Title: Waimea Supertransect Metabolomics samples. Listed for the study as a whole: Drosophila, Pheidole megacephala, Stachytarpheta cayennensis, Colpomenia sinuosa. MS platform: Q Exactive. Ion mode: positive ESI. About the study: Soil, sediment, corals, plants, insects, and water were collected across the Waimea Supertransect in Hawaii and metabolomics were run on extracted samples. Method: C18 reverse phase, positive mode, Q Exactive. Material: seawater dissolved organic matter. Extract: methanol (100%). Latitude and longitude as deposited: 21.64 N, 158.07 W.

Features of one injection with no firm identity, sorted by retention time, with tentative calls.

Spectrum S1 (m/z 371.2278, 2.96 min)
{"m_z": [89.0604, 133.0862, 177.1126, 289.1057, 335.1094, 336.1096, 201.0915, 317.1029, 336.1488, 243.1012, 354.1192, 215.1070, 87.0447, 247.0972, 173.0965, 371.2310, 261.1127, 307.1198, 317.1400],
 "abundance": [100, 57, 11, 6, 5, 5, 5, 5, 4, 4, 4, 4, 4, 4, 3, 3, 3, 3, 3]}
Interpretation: Tentatively Octaethylene glycol, OCCOCCOCCOCCOCCOCCOCCOCCO (C16H34O9, [M+H]+).
Possible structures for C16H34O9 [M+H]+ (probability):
- Octaethylene glycol, OCCOCCOCCOCCOCCOCCOCCOCCO (0.64)
- none of these (0.36)
Assigned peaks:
- 371.2310 C16H35O9+ (precursor)
- 201.0915 C13H13O2+ loss of C3H22O7
- 177.1126 C8H17O4+ loss of C8H18O5
- 133.0862 C6H13O3+
- 89.0604 C4H9O2+
- 87.0447 C4H7O2+

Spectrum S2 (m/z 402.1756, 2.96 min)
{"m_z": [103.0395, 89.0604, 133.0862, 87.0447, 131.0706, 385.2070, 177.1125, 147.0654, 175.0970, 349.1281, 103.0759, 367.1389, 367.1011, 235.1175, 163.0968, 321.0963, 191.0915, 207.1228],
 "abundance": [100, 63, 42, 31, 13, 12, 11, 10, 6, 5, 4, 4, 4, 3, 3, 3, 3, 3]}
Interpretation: Best ion formula, uncertain: C18H28NO9+.
Assigned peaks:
- 177.1125 C8H17O4+
- 175.0970 C8H15O4+
- 147.0654 C6H11O4+
- 133.0862 C6H13O3+
- 131.0706 C6H11O3+
- 103.0759 C5H11O2+
- 103.0395 C4H7O3+
- 89.0604 C4H9O2+
- 87.0447 C4H7O2+

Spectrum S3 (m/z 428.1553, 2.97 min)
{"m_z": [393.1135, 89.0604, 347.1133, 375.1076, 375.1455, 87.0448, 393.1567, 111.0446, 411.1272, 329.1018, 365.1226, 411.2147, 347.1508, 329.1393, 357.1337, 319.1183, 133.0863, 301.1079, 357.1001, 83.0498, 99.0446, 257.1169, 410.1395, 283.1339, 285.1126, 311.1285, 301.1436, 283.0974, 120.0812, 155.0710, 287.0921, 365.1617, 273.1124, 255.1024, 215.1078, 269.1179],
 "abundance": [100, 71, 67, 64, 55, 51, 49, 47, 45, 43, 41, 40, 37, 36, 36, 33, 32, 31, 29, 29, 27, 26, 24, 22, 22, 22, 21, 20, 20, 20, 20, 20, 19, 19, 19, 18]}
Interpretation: The ion is C19H26NO10+.
Assigned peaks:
- 347.1133 C18H19O7+ loss of CH7NO3
- 319.1183 C17H19O6+ loss of C2H7NO4
- 301.1436 C18H21O4+ loss of CH5NO6
- 301.1079 C17H17O5+ loss of C2H9NO5
- 287.0921 C16H15O5+ loss of C3H11NO5
- 285.1126 C17H17O4+ loss of C2H9NO6
- 283.1339 C18H19O3+ loss of CH7NO7
- 283.0974 C17H15O4+ loss of C2H11NO6
- 273.1124 C16H17O4+ loss of C3H9NO6
- 269.1179 C17H17O3+ loss of C2H9NO7
- 255.1024 C16H15O3+ loss of C3H11NO7
- 215.1078 C14H15O2+
- 155.0710 C8H11O3+
- 133.0863 C6H13O3+
- 111.0446 C6H7O2+
- 99.0446 C5H7O2+
- 89.0604 C4H9O2+
- 87.0448 C4H7O2+
- 83.0498 C5H7O+

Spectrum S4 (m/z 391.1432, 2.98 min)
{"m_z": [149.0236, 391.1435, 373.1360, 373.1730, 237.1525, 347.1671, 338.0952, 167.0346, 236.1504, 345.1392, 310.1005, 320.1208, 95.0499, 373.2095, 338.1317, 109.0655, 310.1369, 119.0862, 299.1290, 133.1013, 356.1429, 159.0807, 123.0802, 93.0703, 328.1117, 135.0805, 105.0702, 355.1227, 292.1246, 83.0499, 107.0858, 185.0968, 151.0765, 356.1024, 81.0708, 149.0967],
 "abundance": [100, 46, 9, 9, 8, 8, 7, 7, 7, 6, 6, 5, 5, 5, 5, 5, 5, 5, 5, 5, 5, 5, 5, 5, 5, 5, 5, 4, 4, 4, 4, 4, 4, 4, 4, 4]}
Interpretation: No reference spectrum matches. Tentative formulas, best first: C18H23N4O4S+ (score 0.13, explains 73%). Low-mass fragments fit 109.0655 C7H9O+, 95.0499 C6H7O+.

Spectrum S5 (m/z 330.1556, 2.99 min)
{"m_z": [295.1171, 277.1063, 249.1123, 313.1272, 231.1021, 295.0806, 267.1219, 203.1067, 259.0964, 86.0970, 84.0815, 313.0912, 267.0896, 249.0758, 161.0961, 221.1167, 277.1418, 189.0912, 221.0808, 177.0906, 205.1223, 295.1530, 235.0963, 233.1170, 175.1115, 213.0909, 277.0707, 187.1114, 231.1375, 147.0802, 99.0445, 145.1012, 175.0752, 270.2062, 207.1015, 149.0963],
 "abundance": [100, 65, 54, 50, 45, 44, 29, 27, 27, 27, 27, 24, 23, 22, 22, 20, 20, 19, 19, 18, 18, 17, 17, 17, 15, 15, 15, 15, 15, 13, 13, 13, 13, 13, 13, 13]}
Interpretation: The ion is C15H24NO7+. A better scan would help confirm this.

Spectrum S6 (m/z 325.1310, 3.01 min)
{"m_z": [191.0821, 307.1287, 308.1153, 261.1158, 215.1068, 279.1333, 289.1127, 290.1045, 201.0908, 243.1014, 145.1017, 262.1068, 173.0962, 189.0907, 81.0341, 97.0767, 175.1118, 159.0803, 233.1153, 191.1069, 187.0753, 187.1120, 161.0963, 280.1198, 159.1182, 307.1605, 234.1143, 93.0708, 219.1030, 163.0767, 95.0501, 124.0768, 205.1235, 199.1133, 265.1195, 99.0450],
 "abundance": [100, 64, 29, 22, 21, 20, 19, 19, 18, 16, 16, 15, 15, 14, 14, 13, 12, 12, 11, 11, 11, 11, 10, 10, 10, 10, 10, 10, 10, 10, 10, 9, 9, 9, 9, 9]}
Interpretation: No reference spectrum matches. Formula: undetermined. Precursor loses CH2O2 + H2O to 261.1158. Low-mass fragments fit 159.1182 C12H15+, 145.1017 C11H13+, 124.0768 C7H10NO+, 99.0450 C5H7O2+, 97.0767 C5H9N2+, 95.0501 C6H7O+, 93.0708 C7H9+, 81.0341 C5H5O+.

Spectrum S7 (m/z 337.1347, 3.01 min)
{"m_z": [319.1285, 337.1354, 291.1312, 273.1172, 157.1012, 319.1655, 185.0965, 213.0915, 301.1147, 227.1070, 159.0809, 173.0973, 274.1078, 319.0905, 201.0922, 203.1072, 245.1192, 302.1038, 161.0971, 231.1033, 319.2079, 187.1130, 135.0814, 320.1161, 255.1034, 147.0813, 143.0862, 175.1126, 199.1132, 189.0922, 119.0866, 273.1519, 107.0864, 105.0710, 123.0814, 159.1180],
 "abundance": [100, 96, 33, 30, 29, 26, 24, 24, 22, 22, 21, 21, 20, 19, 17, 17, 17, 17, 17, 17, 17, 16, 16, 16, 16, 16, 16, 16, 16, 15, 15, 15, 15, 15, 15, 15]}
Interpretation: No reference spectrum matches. Formula: undetermined. Precursor loses 2 H2O to 301.1147, CH2O2 to 291.1312. Low-mass fragments fit 159.1180 C12H15+, 157.1012 C12H13+, 143.0862 C11H11+, 135.0814 C9H11O+, 123.0814 C8H11O+, 119.0866 C9H11+, 107.0864 C8H11+, 105.0710 C8H9+.

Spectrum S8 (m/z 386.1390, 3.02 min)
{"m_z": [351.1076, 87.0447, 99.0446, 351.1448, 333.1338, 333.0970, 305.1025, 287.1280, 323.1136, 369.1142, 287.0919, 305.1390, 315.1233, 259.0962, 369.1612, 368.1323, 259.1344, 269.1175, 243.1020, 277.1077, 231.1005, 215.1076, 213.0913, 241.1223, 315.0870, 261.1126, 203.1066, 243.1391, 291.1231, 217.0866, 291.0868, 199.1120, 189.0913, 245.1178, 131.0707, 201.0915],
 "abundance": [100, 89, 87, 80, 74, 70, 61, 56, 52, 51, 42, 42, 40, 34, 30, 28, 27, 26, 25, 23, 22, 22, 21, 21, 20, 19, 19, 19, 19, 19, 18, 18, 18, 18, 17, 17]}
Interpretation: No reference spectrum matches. Formula: undetermined. Precursor loses NH3 to 369.1142. Low-mass fragments fit 131.0707 C6H11O3+, 99.0446 C5H7O2+, 87.0447 C4H7O2+.

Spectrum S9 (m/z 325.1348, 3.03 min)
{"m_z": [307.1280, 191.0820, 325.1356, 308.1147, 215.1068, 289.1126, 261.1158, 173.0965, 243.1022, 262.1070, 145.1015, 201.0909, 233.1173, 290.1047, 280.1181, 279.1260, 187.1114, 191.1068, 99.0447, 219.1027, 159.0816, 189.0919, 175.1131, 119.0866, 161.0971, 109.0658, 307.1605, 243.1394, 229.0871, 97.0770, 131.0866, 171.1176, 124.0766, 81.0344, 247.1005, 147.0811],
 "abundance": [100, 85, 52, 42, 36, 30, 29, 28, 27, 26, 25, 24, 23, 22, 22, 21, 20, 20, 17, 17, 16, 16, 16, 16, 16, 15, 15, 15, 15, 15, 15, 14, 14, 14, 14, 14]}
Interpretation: Probably not a sample metabolite as such: calcium adduct ion, CaC10H27N3O4S+.

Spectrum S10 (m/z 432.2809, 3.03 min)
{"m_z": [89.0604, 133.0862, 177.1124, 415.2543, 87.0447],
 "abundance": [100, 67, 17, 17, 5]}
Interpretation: [M+NH4]+ of C18H38O10, probably Nonaethylene glycol, OCCOCCOCCOCCOCCOCCOCCOCCOCCO. Class: Organooxygen compounds.
Possible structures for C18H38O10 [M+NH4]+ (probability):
- Nonaethylene glycol, OCCOCCOCCOCCOCCOCCOCCOCCOCCO (0.88)
- none of these (0.12)
Assigned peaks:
- 415.2543 C18H39O10+ loss of NH3
- 177.1124 C8H17O4+ from *CCOCCOCCOCCO
- 133.0862 C6H13O3+ from *CCOCCOCCO
- 89.0604 C4H9O2+ from *CCOCCO
- 87.0447 C4H7O2+

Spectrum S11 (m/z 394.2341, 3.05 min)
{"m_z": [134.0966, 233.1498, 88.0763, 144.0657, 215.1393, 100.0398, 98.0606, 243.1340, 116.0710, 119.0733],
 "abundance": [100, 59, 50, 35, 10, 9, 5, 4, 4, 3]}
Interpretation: Best ion formula, uncertain: C20H32N3O5+.
Assigned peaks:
- 233.1498 C10H21N2O4+ loss of C10H11NO
- 215.1393 C10H19N2O3+ loss of C10H13NO2
- 144.0657 C6H10NO3+
- 134.0966 C9H12N+
- 100.0398 C4H6NO2+
- 98.0606 C5H8NO+
- 88.0763 C4H10NO+

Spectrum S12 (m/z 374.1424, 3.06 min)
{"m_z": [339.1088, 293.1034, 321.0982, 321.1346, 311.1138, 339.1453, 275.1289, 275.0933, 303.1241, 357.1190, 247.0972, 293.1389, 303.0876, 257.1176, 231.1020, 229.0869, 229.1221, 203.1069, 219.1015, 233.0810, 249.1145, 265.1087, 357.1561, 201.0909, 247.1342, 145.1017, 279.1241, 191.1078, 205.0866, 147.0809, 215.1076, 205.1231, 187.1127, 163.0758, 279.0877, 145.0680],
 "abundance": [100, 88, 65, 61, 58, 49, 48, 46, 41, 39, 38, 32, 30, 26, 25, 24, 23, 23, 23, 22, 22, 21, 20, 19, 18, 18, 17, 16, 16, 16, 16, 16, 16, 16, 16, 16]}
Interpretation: Probably not a sample metabolite as such: calcium adduct ion, CaC16H29NO4Cl+.

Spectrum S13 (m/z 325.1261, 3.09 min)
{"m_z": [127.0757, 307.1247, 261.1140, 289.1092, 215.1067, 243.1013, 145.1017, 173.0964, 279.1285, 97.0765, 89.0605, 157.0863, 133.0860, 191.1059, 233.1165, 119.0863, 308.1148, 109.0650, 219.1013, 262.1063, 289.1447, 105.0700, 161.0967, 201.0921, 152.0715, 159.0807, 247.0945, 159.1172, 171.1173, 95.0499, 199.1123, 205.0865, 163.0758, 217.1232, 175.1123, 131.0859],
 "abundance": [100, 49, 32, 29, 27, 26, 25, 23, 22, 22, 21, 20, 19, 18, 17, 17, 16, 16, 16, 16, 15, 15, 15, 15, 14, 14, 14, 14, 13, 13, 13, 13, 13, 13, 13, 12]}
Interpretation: Best ion formula, uncertain: C14H22NaO7+. A better scan would help confirm this.
Assigned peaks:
- 247.0945 C12H16NaO4+ loss of C2H6O3
- 233.1165 C12H18NaO3+ loss of C2H4O4
- 205.0865 C12H13O3+ loss of C2H9NaO4
- 201.0921 C13H13O2+ loss of CH9NaO5
- 191.1059 C10H16NaO2+ loss of C4H6O5
- 175.1123 C12H15O+ loss of C2H7NaO6
- 173.0964 C12H13O+ loss of C2H9NaO6
- 171.1173 C13H15+ loss of CH7NaO7
- 163.0758 C10H11O2+ loss of C4H11NaO5
- 161.0967 C11H13O+ loss of C3H9NaO6
- 159.1172 C12H15+ loss of C2H7NaO7
- 159.0807 C11H11O+ loss of C3H11NaO6
- 157.0863 C8H13O3+ loss of C6H9NaO4
- 145.1017 C11H13+ loss of C3H9NaO7
- 133.0860 C6H13O3+ loss of C8H9NaO4
- 131.0859 C10H11+ loss of C4H11NaO7
- 127.0757 C7H11O2+ loss of C7H11NaO5
- 119.0863 C9H11+
- 109.0650 C7H9O+
- 105.0700 C8H9+
- 95.0499 C6H7O+
- 89.0605 C4H9O2+

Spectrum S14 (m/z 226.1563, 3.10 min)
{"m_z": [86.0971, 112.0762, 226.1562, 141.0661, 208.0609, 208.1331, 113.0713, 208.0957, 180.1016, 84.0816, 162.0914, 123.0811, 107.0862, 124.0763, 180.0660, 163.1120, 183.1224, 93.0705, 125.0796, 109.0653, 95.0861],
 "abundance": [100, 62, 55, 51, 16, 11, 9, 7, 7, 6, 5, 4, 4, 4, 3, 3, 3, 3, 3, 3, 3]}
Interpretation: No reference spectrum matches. Formula: undetermined. Low-mass fragments fit 141.0661 C6H9N2O2+, 113.0713 C5H9N2O+, 112.0762 C6H10NO+, 86.0971 C5H12N+, 84.0816 C5H10N+. Commonly read as 86.0971 (leucine or isoleucine immonium), though other structures fit.

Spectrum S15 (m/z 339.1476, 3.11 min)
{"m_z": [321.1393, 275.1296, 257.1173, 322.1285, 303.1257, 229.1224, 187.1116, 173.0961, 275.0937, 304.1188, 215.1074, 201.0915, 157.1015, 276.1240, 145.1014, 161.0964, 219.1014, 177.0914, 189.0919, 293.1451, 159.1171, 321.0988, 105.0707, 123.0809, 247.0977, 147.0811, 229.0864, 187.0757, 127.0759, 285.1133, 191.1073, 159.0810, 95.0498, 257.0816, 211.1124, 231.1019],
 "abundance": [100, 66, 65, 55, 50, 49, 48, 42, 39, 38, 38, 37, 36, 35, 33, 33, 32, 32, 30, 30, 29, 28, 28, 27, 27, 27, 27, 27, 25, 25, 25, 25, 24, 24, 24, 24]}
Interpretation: Probably not a sample metabolite as such: calcium adduct ion, CaC16H27O5+.

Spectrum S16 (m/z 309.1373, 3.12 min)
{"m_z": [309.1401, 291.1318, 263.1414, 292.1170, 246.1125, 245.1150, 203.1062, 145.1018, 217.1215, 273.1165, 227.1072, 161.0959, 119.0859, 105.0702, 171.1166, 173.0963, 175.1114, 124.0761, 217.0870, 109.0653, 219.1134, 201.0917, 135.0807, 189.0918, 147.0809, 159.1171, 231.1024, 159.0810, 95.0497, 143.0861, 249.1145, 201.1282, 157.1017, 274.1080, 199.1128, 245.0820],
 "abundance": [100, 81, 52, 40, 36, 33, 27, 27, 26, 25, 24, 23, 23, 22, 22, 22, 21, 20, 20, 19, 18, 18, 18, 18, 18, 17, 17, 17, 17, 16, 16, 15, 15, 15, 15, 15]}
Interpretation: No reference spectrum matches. Formula: undetermined. Precursor loses 2 H2O to 273.1165. Low-mass fragments fit 159.1171 C12H15+, 157.1017 C12H13+, 145.1018 C11H13+, 143.0861 C11H11+, 124.0761 C7H10NO+, 119.0859 C9H11+, 109.0653 C7H9O+, 105.0702 C8H9+, 95.0497 C6H7O+.
